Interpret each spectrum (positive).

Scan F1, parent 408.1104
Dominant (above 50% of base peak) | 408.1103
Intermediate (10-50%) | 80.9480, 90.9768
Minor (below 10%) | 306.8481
Composition C18H19N5NaO3S+; not identified further. Another ion of the same compound would help confirm this. Retention time: 207 s.

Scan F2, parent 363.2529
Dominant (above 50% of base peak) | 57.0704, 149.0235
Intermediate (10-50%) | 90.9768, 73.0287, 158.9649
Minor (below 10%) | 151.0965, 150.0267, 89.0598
[M+H]+ of C22H34O4; a weak lead is Diheptyl phthalate, CCCCCCCOC(=O)c1ccccc1C(=O)OCCCCCCC or something close to it. Likely class: Benzene and substituted derivatives. Retention time: 326 s.
Fragment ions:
151.0965 C6H15O4+
149.0235 C8H5O3+
73.0287 C3H5O2+
57.0704 C4H9+
Structure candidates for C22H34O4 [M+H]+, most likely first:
Diisoheptyl phthalate, CC(C)CCCCOC(=O)c1ccccc1C(=O)OCCCCC(C)C 0.30
Diheptyl phthalate, CCCCCCCOC(=O)c1ccccc1C(=O)OCCCCCCC 0.13
bis(4,4-dimethylpentyl) benzene-1,2-dicarboxylate, CC(C)(C)CCCOC(=O)c1ccccc1C(=O)OCCCC(C)(C)C 0.08
bis(2-ethylpentyl) benzene-1,2-dicarboxylate, CCCC(CC)COC(=O)c1ccccc1C(=O)OCC(CC)CCC 0.05
bis(4-methylhexyl) benzene-1,2-dicarboxylate, CCC(C)CCCOC(=O)c1ccccc1C(=O)OCCCC(C)CC 0.05
something else 0.39

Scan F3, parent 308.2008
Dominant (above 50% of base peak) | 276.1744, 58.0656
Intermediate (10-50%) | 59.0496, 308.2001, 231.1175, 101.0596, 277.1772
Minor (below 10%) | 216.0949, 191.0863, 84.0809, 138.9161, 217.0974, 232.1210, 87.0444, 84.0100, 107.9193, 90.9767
Ion formula probably C21H26NO+. Retention time: 163 s.
Fragment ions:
308.2001 precursor
276.1744 C20H22N+
231.1175 C18H15+
191.0863 C15H11+
84.0809 C5H10N+
59.0496 C3H7O+
58.0656 C3H8N+
Structure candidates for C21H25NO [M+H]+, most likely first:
COC1(CCCN(C)C)c2ccccc2C=Cc2ccccc21 (in silico) 0.14
something else 0.86

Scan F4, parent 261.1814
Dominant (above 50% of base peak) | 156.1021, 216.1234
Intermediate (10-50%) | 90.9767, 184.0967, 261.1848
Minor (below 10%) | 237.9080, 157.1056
Ion formula probably C12H25N2O4+. Retention time: 106 s.
Fragment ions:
216.1234 C10H18NO4+
184.0967 C9H14NO3+
156.1021 C8H14NO2+

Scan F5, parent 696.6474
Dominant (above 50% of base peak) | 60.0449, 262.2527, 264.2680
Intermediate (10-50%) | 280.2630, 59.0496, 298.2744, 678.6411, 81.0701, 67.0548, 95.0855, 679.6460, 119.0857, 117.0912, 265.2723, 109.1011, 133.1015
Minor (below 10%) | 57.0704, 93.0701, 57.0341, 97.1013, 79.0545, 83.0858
C43H86NO5+; most likely C43H85NO5 as [M+H]+. No structure assigned. Retention time: 353 s.
Fragment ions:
678.6411 C43H84NO4+
298.2744 C18H36NO2+
280.2630 C18H34NO+
264.2680 C18H34N+
262.2527 C18H32N+
133.1015 C10H13+
119.0857 C9H11+
117.0912 C6H13O2+
109.1011 C8H13+
97.1013 C7H13+
95.0855 C7H11+
93.0701 C7H9+
83.0858 C6H11+
81.0701 C6H9+
79.0545 C6H7+
67.0548 C5H7+
60.0449 C2H6NO+
59.0496 C3H7O+
57.0704 C4H9+
57.0341 C3H5O+

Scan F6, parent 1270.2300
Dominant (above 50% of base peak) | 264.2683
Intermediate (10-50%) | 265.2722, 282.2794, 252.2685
Tentatively the lipid Cer 40:0;O2 (C40H81NO3, [2M+Na]+). Another ion of the same compound would help confirm this. Retention time: 394 s.
Fragment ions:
282.2794 C18H36NO+
264.2683 C18H34N+
252.2685 C17H34N+

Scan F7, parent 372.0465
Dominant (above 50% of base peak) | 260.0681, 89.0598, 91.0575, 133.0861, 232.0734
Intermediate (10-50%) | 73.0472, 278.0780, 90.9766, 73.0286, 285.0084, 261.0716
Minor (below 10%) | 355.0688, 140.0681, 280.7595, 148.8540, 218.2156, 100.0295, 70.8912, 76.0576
Fragments with one fitting formula: 89.0598 C4H9O2+, 73.0286 C3H5O2+. Commonly read as 89.0598 (polyethylene glycol unit), though other structures fit. No formula scored well. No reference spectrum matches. Retention time: 56 s.

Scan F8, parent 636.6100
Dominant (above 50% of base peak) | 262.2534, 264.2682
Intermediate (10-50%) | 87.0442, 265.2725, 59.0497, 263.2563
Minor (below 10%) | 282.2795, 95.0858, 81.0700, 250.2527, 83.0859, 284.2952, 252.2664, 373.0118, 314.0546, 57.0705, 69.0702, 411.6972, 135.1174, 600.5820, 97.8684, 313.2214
Fragments with one fitting formula: 95.0858 C7H11+, 87.0442 C4H7O2+, 83.0859 C6H11+, 81.0700 C6H9+, 69.0702 C5H9+, 59.0497 C3H7O+, 57.0705 C4H9+. Tentative formulas, best first: C44H78NO+, score 0.22. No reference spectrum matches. Retention time: 374 s.

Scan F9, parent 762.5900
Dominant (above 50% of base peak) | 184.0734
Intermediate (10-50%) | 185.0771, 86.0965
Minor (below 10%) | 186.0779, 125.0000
Ion formula probably C42H83NO8P+. What was isolated is the M+2 isotope of that ion. Retention time: 316 s.

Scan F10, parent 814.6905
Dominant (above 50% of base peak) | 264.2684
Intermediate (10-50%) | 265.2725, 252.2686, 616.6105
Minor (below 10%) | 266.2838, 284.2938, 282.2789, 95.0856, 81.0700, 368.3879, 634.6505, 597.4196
Ion formula probably C49H93NNaO6+. Another ion of the same compound would help confirm this. Retention time: 360 s.
Fragment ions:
634.6505 C42H84NO2+
368.3879 C24H50NO+
284.2938 C18H38NO+
282.2789 C18H36NO+
266.2838 C18H36N+
264.2684 C18H34N+
252.2686 C17H34N+
95.0856 C7H11+
81.0700 C6H9+

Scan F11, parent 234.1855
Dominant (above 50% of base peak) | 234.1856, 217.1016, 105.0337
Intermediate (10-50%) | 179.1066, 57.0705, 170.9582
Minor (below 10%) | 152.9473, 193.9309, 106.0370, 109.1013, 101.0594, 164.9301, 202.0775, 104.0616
Ion formula probably C15H24NO+. Retention time: 239 s.

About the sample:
Species: Homo sapiens
Instrument: Q Exactive
Sample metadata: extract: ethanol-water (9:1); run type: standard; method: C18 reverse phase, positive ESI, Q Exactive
Tags: SEED, untargeted metabolomics, fecal
